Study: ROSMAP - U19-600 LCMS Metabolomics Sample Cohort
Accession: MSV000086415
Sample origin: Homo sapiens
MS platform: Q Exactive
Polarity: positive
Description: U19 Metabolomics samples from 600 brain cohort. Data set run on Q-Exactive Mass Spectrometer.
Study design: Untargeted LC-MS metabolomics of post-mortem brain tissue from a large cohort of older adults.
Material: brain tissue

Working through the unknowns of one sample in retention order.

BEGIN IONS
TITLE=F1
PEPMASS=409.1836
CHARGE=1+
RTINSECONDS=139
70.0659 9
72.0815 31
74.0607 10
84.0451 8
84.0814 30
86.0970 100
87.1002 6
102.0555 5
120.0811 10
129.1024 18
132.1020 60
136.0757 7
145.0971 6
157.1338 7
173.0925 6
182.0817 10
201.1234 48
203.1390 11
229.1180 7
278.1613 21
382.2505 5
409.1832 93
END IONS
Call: By mass alone: 173.0925 C7H13N2O3+, 157.1338 C8H17N2O+, 145.0971 C6H13N2O2+, 136.0757 C8H10NO+, 132.1020 C6H14NO2+, 129.1024 C6H13N2O+, 120.0811 C8H10N+, 102.0555 C4H8NO2+, 86.0970 C5H12N+, 84.0814 C5H10N+, 84.0451 C4H6NO+, 74.0607 C3H8NO+.

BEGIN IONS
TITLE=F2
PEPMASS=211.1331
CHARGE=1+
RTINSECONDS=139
71.0499 15 C4H7O+
88.0763 19
93.0704 18 C7H9+
95.0497 46 C6H7O+
95.0861 11 C7H11+
99.0445 100 C5H7O2+
105.0340 17 C7H5O+
107.0859 16 C8H11+
109.0651 33 C7H9O+
111.0810 11 C7H11O+
123.0443 8 C7H7O2+
133.1014 24 C10H13+
135.0805 28 C9H11O+
149.0597 16 C9H9O2+
151.1118 11 C10H15O+
153.0909 23 C9H13O2+
169.1224 20 C10H17O2+
179.0340 11
187.9167 20
193.9301 13
194.1155 54
205.9278 11
END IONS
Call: C12H19O3+; most likely C12H18O3 as [M+H]+. No structure assigned.

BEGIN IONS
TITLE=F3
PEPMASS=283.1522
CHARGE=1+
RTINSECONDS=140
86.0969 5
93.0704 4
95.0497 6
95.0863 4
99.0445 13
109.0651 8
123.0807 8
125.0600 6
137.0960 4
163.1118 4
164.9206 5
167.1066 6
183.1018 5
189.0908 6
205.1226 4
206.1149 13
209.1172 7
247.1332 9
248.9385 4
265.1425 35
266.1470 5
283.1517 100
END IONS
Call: Losses from the precursor: H2O to 265.1425. By mass alone: 163.1118 C11H15O+, 99.0445 C5H7O2+, 95.0863 C7H11+, 93.0704 C7H9+, 86.0969 C5H12N+.

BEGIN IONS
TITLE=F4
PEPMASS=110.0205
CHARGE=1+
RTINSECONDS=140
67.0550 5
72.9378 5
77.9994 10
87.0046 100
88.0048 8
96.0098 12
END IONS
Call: Probably not a sample metabolite as such: magnesium adduct ion, MgC2H4N3O+. A better scan would help confirm this.

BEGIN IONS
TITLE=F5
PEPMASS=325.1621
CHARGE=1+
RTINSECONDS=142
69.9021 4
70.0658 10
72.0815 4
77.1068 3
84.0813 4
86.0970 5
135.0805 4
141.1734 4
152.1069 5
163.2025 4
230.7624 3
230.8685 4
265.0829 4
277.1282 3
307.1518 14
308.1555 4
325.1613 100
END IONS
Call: Losses from the precursor: H2O to 307.1518. By mass alone: 135.0805 C9H11O+, 86.0970 C5H12N+, 84.0813 C5H10N+, 70.0658 C4H8N+.

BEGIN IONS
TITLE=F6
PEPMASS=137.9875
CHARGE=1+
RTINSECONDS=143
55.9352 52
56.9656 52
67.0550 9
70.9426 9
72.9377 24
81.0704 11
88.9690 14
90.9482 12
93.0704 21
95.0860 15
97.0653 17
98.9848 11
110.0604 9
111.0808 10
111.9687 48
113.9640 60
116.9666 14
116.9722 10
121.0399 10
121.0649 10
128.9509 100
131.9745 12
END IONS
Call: Reads as inorganic or metal-containing ion.

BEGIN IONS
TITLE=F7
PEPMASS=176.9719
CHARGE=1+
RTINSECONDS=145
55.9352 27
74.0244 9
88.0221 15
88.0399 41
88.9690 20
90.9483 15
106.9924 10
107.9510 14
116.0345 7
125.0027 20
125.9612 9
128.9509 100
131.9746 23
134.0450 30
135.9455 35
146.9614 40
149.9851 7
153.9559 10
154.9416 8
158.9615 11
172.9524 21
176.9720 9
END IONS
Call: Reads as inorganic or metal-containing ion.

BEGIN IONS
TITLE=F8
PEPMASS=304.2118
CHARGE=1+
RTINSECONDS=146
84.0450 23
88.0399 36
99.0445 25 C5H7O2+
101.0602 35 C5H9O2+
102.0555 16
109.0652 11 C7H9O+
121.1014 14 C9H13+
123.0807 11 C8H11O+
125.0963 16 C8H13O+
130.0500 49
143.1068 31 C8H15O2+
148.0605 77
149.0963 34 C10H13O+
161.1326 14 C12H17+
181.1225 10
207.1381 100 C13H19O2+
217.0242 30
223.1331 20 C13H19O3+
225.1484 39 C13H21O3+
241.1435 19 C13H21O4+
243.1590 9 C13H23O4+
270.1705 10 C14H24NO4+
END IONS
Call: Tentative composition C15H30NO5+.

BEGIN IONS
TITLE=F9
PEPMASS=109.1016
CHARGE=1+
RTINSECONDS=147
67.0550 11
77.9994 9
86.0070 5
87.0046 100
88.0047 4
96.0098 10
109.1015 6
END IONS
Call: Ion formula C8H13+; adduct and structure open. A better scan would help confirm this. Much of the strong signal is not assigned to this ion.

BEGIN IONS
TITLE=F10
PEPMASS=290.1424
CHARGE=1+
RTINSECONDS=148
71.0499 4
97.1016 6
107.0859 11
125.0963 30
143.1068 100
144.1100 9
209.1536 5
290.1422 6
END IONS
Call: Formula candidates: C13H24NO4S+ (76% of fragment height). Top candidate: [M+H]+ of C13H23NO4S. Under C13H24NO4S+: peaks explained: 209.1536 C13H21O2+, 143.1068 C8H15O2+, 125.0963 C8H13O+, 107.0859 C8H11+, 97.1016 C7H13+, 71.0499 C4H7O+.

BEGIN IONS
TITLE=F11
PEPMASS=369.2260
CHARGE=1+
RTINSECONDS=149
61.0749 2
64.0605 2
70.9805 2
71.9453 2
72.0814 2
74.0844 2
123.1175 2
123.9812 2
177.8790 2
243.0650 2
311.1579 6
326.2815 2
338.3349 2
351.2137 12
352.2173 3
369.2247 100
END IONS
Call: Tentative composition C18H34NaO6+. A better scan would help confirm this.

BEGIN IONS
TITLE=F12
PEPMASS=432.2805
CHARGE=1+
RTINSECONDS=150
69.0343 5 C4H5O+
73.0292 5 C3H5O2+
85.0290 38 C4H5O2+
87.0447 7 C4H7O2+
89.0602 100 C4H9O2+
90.0638 4
97.0288 15 C5H5O2+
105.0705 4 C8H9+
115.0393 6 C5H7O3+
127.0391 16 C6H7O3+
133.0497 6 C5H9O4+
133.0860 67 C6H13O3+
134.0896 5
145.0496 28 C6H9O4+
163.0603 6 C6H11O5+
177.1122 18 C8H17O4+
415.2542 8 C18H39O10+
END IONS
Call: [M+NH4]+ of C18H38O10; best candidate, uncertain: Nonaethylene glycol, OCCOCCOCCOCCOCCOCCOCCOCCOCCO.
Chance of each structure for C18H38O10 [M+NH4]+: Nonaethylene glycol, OCCOCCOCCOCCOCCOCCOCCOCCOCCO 68% | other 32%

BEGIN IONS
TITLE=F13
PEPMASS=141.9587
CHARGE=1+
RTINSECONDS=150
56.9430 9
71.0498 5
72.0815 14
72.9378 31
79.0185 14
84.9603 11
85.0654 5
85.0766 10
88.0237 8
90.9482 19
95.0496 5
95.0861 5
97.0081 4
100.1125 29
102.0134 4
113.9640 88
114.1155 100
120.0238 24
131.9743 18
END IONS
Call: Reads as inorganic or metal-containing ion.

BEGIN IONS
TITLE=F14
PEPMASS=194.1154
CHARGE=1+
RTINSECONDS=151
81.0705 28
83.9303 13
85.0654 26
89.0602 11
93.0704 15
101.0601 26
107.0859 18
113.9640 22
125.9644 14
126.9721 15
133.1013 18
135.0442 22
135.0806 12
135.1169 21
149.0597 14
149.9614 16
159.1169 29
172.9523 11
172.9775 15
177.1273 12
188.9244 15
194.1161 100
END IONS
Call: By mass alone: 101.0601 C5H9O2+, 89.0602 C4H9O2+, 85.0654 C5H9O+, 81.0705 C6H9+.

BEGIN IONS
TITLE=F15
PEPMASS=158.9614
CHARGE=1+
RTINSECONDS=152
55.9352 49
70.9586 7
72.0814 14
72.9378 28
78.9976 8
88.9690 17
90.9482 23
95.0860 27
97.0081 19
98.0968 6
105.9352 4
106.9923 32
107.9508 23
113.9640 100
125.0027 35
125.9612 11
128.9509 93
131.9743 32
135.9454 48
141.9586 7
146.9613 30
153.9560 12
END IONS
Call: Reads as inorganic or metal-containing ion.
